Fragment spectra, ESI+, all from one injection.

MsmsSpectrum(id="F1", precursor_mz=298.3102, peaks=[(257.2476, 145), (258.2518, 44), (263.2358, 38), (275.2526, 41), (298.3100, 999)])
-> Ion formula C19H40NO+; adduct and structure open. Elutes at 589 s.

MsmsSpectrum(id="F2", precursor_mz=254.1000, peaks=[(87.0458, 52), (158.0836, 61), (172.0964, 999, "C8H14NO3+ (loss of C2H3NaO2)"), (173.1009, 135), (186.1165, 96), (195.0818, 81), (254.1014, 469, "C10H17NNaO5+ (precursor)")])
-> Likely formula C10H17NO5 ([M+Na]+, ion C10H17NNaO5+). A better scan would help confirm this. Estimated probability 0.72. Elutes at 579 s.
Candidates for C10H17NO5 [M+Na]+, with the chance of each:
- 2-[acetyl(2-acetyloxyethyl)amino]ethyl acetate, CC(=O)OCCN(CCOC(C)=O)C(C)=O, p=0.28
- CC(=O)OC1CN2CCC(O)C2C(O)C1O, p=0.05
- (2-acetamido-3-acetyloxy-2-methylpropyl) acetate, CC(=O)NC(C)(COC(C)=O)COC(C)=O, p=0.04
- CC(=O)OC1CCN2CC(O)C(O)C(O)C12, p=0.03
- not listed, p=0.60

MsmsSpectrum(id="F3", precursor_mz=360.3265, peaks=[(105.0692, 698, "C8H9+"), (106.0730, 55), (122.0965, 71, "C8H12N+"), (358.3127, 47), (360.3250, 999, "C24H42NO+ (precursor)")])
-> [M+H]+ of C24H41NO; probably C16 0 N-Acyl 2-phenylethylamine, CCCCCCCCCCCCCCCC(=O)NCCc1ccccc1 or a near isomer. Estimated probability 0.80. Elutes at 569 s.
Candidates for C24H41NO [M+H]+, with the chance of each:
- C16 0 N-Acyl 2-phenylethylamine, CCCCCCCCCCCCCCCC(=O)NCCc1ccccc1, p=0.80
- not listed, p=0.20

MsmsSpectrum(id="F4", precursor_mz=413.1854, peaks=[(109.0995, 42), (273.0291, 221, "C12H11NaO4P+ (loss of C10H20)"), (413.1848, 999, "C22H31NaO4P+ (precursor)")])
-> Tentatively Isodecyl diphenyl phosphate, CC(C)CCCCCCCOP(=O)(Oc1ccccc1)Oc1ccccc1 (C22H31O4P, [M+Na]+). A better scan would help confirm this. Estimated probability 0.68. Elutes at 501 s.
Candidates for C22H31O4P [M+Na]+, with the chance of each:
- Isodecyl diphenyl phosphate, CC(C)CCCCCCCOP(=O)(Oc1ccccc1)Oc1ccccc1, p=0.68
- not listed, p=0.32

MsmsSpectrum(id="F5", precursor_mz=378.2225, peaks=[(105.0689, 126, "C8H9+"), (106.0759, 17), (120.0832, 24), (156.1397, 26), (165.0686, 11), (180.0791, 16), (181.0882, 19), (182.0965, 362, "C13H12N+ (loss of C15H16)"), (183.1004, 68), (184.1036, 20), (196.1141, 26), (197.1162, 11), (258.1264, 27, "C19H16N+ (loss of C9H12)"), (259.1284, 16), (274.1586, 35, "C20H20N+ (loss of C8H8)"), (339.2843, 17), (376.1224, 18), (376.3292, 29), (378.2215, 999, "C28H28N+ (precursor)")])
-> Tentatively 4-(1-phenylethyl)-N-[4-(1-phenylethyl)phenyl]aniline, CC(c1ccccc1)c1ccc(Nc2ccc(C(C)c3ccccc3)cc2)cc1 (C28H27N, [M+H]+). A better scan would help confirm this. Estimated probability 0.62. Elutes at 508 s.
Candidates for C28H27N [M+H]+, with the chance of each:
- 4-(1-phenylethyl)-N-[4-(1-phenylethyl)phenyl]aniline, CC(c1ccccc1)c1ccc(Nc2ccc(C(C)c3ccccc3)cc2)cc1, p=0.62
- not listed, p=0.38

MsmsSpectrum(id="F6", precursor_mz=395.3676, peaks=[(105.0679, 50), (107.0865, 75, "C8H11+"), (109.1011, 41, "C8H13+"), (117.0695, 71, "C9H9+"), (119.0877, 48), (131.0865, 42, "C10H11+"), (133.1019, 101, "C10H13+"), (135.1168, 39, "C10H15+"), (145.1014, 164, "C11H13+"), (147.1167, 140, "C11H15+"), (157.1011, 67, "C12H13+"), (159.1169, 255, "C12H15+"), (161.1329, 53, "C12H17+"), (173.1346, 81), (199.1454, 64), (213.1640, 40, "C16H21+ (loss of C13H26)"), (241.1954, 60, "C18H25+ (loss of C11H22)"), (247.2402, 38, "C18H31+ (loss of C11H16)"), (255.2127, 42), (275.2686, 43), (393.2963, 115), (395.3681, 999, "C29H47+ (precursor)")])
-> Tentative composition C29H47+. Class: Steroids and steroid derivatives. Estimated probability 0.88. Elutes at 598 s.
Candidates, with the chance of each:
- Ikshusterol, CCC(CCC(C)C1CCC2C3C(O)C=C4CC(O)CCC4(C)C3CCC12C)C(C)C as [M+H-2H2O]+, p=0.19
- Stigmast-4-ene-3,6-diol, CCC(CCC(C)C1CCC2C3CC(O)C4=CC(O)CCC4(C)C3CCC12C)C(C)C as [M+H-2H2O]+, p=0.04
- CCC(CCC(C)C1CCC2C3C=CC4=CC=CCC4(C)C3CCC12C)C(C)C as [M+H]+, p=0.04
- not listed, p=0.73

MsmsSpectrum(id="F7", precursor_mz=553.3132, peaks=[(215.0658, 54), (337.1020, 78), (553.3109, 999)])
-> Ion formula C31H46NaO7+; adduct and structure open. Another ion of the same compound would help confirm this. Elutes at 493 s.

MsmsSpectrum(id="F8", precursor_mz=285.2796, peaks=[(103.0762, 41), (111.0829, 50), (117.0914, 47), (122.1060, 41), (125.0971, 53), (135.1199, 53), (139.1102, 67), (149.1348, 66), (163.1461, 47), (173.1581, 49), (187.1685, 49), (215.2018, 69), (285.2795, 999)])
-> Likely formula C18H36O2 ([M+H]+, ion C18H37O2+). Elutes at 581 s.

MsmsSpectrum(id="F9", precursor_mz=653.2962, peaks=[(465.2281, 246), (466.2300, 52), (479.2470, 66), (480.2509, 127), (503.2457, 175), (504.2448, 51, "C36H30N3+ (loss of CH11NO7)"), (535.2706, 147), (551.2654, 44, "C33H35N4O4+ (loss of C4H6O3)"), (569.4091, 72), (579.2608, 466, "C34H35N4O5+ (loss of C3H6O2)"), (580.2607, 238), (594.2927, 53, "C36H40N3O5+ (loss of CHNO2)"), (621.2802, 70), (651.4249, 66), (653.2963, 999, "C37H41N4O7+ (precursor)")])
-> Likely formula C37H40N4O7 ([M+H]+, ion C37H41N4O7+). Estimated probability 0.74. Elutes at 595 s.
Candidates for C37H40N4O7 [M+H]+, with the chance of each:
- C=Cc1c2[nH]c(c1C)C=C1N=C(C(=C(O)C(=O)OC)C3=NC(=CC4=NC(=C2)C(C)=C4CC)C(C)=C3C(=O)OC)C(CCC(=O)OC)C1C, p=0.12
- not listed, p=0.88

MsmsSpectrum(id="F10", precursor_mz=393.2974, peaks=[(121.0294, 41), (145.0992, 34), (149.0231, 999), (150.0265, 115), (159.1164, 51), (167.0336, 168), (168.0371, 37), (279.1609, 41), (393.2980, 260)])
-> Likely formula C22H42O4 ([M+Na]+, ion C22H42NaO4+). Elutes at 597 s.

MsmsSpectrum(id="F11", precursor_mz=385.2457, peaks=[(102.0121, 154), (118.9725, 97, "C2H3N2S2+"), (160.9956, 216), (273.1184, 260, "C11H21N4S2+ (loss of C8H16)"), (385.2461, 999, "C19H37N4S2+ (precursor)")])
-> Likely formula C19H36N4S2 ([M+H]+, ion C19H37N4S2+). Estimated probability 0.83. Elutes at 617 s.
Candidates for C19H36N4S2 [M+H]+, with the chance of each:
- 4,6-bis(octylsulfanyl)-1,3,5-triazin-2-amine, CCCCCCCCSc1nc(N)nc(SCCCCCCCC)n1, p=0.23
- 6-(dioctylamino)-1H-1,3,5-triazine-2,4-dithione, CCCCCCCCN(CCCCCCCC)c1nc(=S)[nH]c(=S)[nH]1, p=0.09
- CCCCC(CC)CSc1nc(N)nc(SCC(CC)CCCC)n1 (in silico), p=0.07
- 6-[bis(2-ethylhexyl)amino]-1H-1,3,5-triazine-2,4-dithione, CCCCC(CC)CN(CC(CC)CCCC)c1nc(=S)[nH]c(=S)[nH]1, p=0.03
- not listed, p=0.58

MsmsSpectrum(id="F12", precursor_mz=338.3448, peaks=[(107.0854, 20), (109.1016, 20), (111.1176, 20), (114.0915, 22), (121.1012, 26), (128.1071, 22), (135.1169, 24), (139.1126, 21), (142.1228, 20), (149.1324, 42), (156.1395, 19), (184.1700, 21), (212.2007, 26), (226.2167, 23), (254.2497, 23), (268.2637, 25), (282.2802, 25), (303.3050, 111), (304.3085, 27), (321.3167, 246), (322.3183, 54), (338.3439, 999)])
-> Precursor loses NH3 to 321.3167, C4H8 to 282.2802. Low-mass fragments fit 139.1126 C9H15O+, 135.1169 C10H15+, 121.1012 C9H13+, 111.1176 C8H15+, 109.1016 C8H13+, 107.0854 C8H11+. Formula: undetermined. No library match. Elutes at 602 s.

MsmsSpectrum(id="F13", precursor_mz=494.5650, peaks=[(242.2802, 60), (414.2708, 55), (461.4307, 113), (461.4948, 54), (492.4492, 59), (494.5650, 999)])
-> Tentative composition C34H72N+. A better scan would help confirm this. Elutes at 611 s.

MsmsSpectrum(id="F14", precursor_mz=376.3204, peaks=[(103.0550, 27, "C8H7+"), (105.0720, 42), (121.0649, 639, "C8H9O+"), (122.0675, 48), (138.0918, 166, "C8H12NO+"), (250.0806, 29), (256.2618, 44, "C16H34NO+ (loss of C8H8O)"), (298.1554, 54), (299.1642, 29), (376.3210, 999, "C24H42NO2+ (precursor)")])
-> [M+H]+ of C24H41NO2; probably N-[2-(4-hydroxyphenyl)ethyl]hexadecanamide, CCCCCCCCCCCCCCCC(=O)NCCc1ccc(O)cc1 or a near isomer. Estimated probability 0.82. Elutes at 493 s.
Candidates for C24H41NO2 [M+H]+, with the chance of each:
- N-[2-(4-hydroxyphenyl)ethyl]hexadecanamide, CCCCCCCCCCCCCCCC(=O)NCCc1ccc(O)cc1, p=0.47
- not listed, p=0.53

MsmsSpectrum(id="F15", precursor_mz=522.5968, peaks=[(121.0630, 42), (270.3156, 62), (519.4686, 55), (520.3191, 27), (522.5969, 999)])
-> Ion formula C36H76N+; adduct and structure open. Elutes at 615 s.

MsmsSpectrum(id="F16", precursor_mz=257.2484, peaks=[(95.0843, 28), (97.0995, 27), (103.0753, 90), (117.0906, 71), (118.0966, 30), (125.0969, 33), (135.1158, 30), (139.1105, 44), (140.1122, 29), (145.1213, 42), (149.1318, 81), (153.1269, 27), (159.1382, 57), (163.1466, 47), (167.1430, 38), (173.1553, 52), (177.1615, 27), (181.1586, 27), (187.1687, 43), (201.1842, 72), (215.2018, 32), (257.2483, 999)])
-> Ion formula C16H33O2+; adduct and structure open. A better scan would help confirm this. Elutes at 520 s.

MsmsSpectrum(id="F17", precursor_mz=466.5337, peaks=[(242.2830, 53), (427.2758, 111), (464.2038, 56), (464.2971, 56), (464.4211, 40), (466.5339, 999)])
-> Tentative composition C32H68N+. A better scan would help confirm this. Elutes at 617 s.

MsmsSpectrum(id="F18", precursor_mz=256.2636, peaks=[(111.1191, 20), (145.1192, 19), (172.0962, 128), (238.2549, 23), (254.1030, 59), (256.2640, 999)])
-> Tentative composition C16H34NO+. Elutes at 546 s.

MsmsSpectrum(id="F19", precursor_mz=597.3397, peaks=[(149.0581, 40, "C7H10NaO2+"), (149.0918, 42), (150.0661, 65), (151.0658, 35), (187.0371, 51, "C9H8NaO3+"), (209.1178, 30, "C12H17O3+"), (319.1923, 99, "C19H27O4+"), (337.2059, 116), (347.1841, 30), (369.2985, 28), (485.2003, 26), (595.3725, 50), (597.3394, 999, "C33H50NaO8+ (precursor)")])
-> Likely formula C33H50O8 ([M+Na]+, ion C33H50NaO8+). Another ion of the same compound would help confirm this. Estimated probability 0.91. Elutes at 487 s.

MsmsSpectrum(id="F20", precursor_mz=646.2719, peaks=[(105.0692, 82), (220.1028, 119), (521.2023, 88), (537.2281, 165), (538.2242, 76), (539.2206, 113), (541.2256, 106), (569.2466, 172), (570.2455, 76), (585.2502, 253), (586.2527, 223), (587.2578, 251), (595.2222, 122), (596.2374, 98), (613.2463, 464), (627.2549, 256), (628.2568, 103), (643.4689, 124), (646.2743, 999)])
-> Precursor loses C2H4O2 to 586.2527. Low-mass fragments fit 105.0692 C8H9+. Formula: undetermined. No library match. Elutes at 555 s.

MsmsSpectrum(id="F21", precursor_mz=781.4709, peaks=[(111.0461, 19), (130.0613, 18), (130.0957, 26), (131.0822, 21), (175.0706, 12), (195.1389, 18, "C12H19O2+"), (201.1106, 28), (339.2818, 21), (416.2324, 14), (441.2077, 21, "C20H34NaO9+"), (495.2839, 16), (655.3270, 14, "C31H52NaO13+ (loss of C9H18)"), (710.4179, 11, "C36H63NaO12+•"), (779.4299, 20), (779.5100, 14), (781.4704, 999, "C40H70NaO13+ (precursor)")])
-> Likely formula C40H70O13 ([M+Na]+, ion C40H70NaO13+). Another ion of the same compound would help confirm this. Estimated probability 0.74. Elutes at 520 s.

MsmsSpectrum(id="F22", precursor_mz=776.5148, peaks=[(111.0429, 385, "C6H7O2+"), (125.0845, 248), (129.0569, 831), (130.0992, 255), (131.0993, 416), (147.0667, 374), (201.1120, 686, "C10H17O4+"), (215.1223, 244), (341.2672, 980, "C20H37O4+"), (415.2313, 431, "C21H35O8+"), (541.3701, 278, "C30H53O8+"), (543.2815, 359), (687.4238, 770), (715.5379, 240), (759.4777, 294), (776.5137, 999, "C40H74NO13+ (precursor)")])
-> Tentative composition C40H74NO13+. A better scan would help confirm this. Estimated probability 0.81. Elutes at 519 s.

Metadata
Sample origin: Cyanobacteria
Mass spectrometer: maXis
Study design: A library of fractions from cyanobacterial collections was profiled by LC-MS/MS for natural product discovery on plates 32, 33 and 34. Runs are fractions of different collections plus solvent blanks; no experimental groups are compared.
Project: Cyanobacteria Plate 32 33 34
Tags: cyanobacterial extracts
